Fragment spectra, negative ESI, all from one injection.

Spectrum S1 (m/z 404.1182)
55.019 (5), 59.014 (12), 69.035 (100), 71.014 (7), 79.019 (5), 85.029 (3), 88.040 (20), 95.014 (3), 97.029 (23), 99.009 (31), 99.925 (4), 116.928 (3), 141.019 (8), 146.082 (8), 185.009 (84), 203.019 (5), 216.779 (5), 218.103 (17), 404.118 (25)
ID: Small ions: 146.082 C6H12NO3-, 141.019 C6H5O4-, 99.009 C4H3O3-, 97.029 C5H5O2-, 88.040 C3H6NO2-, 79.019 C5H3O-, 71.014 C3H3O2-, 69.035 C4H5O-, 59.014 C2H3O2-, 55.019 C3H3O-. Candidate ion formulas, none certain: C16H22NO11- (score 0.43, explains 91%). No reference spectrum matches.

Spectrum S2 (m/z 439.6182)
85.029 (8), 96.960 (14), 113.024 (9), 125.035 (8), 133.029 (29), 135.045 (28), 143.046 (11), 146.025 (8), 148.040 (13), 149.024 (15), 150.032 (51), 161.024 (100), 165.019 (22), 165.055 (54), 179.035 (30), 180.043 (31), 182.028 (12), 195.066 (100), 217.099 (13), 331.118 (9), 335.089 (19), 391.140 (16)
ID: Small ions: 148.040 C8H6NO2-, 143.046 C5H7N2O3-, 125.035 C5H5N2O2-, 113.024 C5H5O3-, 85.029 C4H5O2-. No confident formula. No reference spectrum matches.

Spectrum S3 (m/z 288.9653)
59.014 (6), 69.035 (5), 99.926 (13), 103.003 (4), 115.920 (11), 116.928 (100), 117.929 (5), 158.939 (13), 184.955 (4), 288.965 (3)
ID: Reads as inorganic or metal-containing ion. Estimated probability 0.65.

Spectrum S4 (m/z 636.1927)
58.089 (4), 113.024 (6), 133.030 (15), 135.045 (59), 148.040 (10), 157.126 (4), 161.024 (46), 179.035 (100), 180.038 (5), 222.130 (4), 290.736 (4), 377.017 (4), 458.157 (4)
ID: Small ions: 148.040 C8H6NO2-, 113.024 C5H5O3-. No confident formula. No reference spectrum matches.

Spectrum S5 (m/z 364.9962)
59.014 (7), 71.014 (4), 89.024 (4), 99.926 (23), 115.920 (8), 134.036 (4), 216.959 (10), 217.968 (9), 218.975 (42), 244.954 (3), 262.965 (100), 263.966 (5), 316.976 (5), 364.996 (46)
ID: Reads as inorganic or metal-containing ion. Estimated probability 0.65.

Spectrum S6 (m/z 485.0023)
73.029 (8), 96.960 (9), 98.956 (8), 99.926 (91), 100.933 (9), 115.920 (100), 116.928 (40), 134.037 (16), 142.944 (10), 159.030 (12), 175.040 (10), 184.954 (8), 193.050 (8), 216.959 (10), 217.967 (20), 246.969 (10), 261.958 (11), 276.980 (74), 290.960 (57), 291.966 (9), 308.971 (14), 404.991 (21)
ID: Reads as inorganic or metal-containing ion. Estimated probability 0.65.

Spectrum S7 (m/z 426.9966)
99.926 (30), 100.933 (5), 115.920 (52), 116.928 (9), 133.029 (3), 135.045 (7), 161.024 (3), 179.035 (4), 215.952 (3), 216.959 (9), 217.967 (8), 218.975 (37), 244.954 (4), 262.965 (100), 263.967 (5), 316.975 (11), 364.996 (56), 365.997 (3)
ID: Reads as inorganic or metal-containing ion. Estimated probability 0.65.

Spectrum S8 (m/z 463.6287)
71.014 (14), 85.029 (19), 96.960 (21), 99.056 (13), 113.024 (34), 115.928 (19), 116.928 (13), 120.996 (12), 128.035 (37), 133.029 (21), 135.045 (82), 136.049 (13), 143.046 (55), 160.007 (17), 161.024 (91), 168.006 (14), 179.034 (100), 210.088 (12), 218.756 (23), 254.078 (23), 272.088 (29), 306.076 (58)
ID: Small ions: 143.046 C5H7N2O3-, 128.035 C5H6NO3-, 113.024 C5H5O3-, 85.029 C4H5O2-, 71.014 C3H3O2-. No confident formula. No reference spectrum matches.
